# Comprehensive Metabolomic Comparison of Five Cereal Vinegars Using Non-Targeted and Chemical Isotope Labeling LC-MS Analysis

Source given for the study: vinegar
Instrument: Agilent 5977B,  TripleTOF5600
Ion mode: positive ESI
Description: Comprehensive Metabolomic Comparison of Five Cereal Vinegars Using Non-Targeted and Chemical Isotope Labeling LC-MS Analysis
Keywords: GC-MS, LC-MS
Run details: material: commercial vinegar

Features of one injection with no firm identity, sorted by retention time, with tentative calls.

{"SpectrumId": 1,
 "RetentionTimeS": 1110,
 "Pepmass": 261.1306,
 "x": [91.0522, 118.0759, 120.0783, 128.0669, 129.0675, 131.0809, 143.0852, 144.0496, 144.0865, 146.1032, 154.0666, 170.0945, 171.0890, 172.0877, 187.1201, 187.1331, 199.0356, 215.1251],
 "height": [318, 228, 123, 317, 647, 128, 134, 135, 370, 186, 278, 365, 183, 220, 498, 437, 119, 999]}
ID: Ion formula C15H18NO3+; adduct and structure open. The selected precursor is its M+1 isotope peak.

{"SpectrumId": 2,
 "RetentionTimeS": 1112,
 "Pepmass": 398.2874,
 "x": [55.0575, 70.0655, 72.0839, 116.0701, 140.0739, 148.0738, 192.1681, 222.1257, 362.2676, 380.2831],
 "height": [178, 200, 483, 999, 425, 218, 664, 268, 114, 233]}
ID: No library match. Formula: undetermined. Precursor loses 2 H2O to 362.2676. By mass alone: 116.0701 C5H10NO2+, 70.0655 C4H8N+. Commonly read as 70.0655 (proline immonium), though other structures fit.

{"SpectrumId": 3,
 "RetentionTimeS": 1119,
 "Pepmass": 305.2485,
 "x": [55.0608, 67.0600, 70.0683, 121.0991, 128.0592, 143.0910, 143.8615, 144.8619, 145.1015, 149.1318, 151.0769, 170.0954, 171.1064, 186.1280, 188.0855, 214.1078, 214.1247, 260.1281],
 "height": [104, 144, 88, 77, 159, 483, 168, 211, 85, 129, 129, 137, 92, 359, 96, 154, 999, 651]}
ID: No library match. Formula: undetermined. By mass alone: 145.1015 C11H13+.
